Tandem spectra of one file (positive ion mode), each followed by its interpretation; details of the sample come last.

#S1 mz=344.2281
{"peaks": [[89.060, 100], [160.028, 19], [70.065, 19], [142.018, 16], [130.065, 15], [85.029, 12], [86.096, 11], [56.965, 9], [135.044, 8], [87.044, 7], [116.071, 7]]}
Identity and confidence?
[M+NH4]+ of C14H30O8, probably heptaethylene glycol, OCCOCCOCCOCCOCCOCCOCCO. Likely class: Organooxygen compounds. (p = 0.86). CE 60.
Peaks:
- 85.029 C4H5O2+
- 87.044 C4H7O2+
- 89.060 C4H9O2+ (*CCOCCO)
- 135.044 C8H7O2+
Ranked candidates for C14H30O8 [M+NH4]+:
- 0.86 heptaethylene glycol, OCCOCCOCCOCCOCCOCCOCCO
- 0.14 not listed

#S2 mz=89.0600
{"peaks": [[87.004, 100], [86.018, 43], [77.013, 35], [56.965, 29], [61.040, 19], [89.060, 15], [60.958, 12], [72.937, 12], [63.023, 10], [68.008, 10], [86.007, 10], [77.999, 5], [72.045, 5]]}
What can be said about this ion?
Best ion formula, uncertain: C4H9O2+. Possibly formed in the source. Much of the strong signal is not assigned to this ion. CE 20.

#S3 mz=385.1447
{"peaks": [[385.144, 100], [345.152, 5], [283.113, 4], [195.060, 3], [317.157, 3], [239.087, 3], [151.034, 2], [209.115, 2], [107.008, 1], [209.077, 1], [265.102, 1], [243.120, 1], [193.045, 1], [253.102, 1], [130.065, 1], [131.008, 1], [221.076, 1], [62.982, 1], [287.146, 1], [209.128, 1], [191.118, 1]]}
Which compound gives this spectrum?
Neutral losses: C5H8O4 to 253.102, C6H10O4 to 239.087. By mass alone: 130.065 C9H8N+. CE 40.

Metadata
Study organism: Homo sapiens
Title: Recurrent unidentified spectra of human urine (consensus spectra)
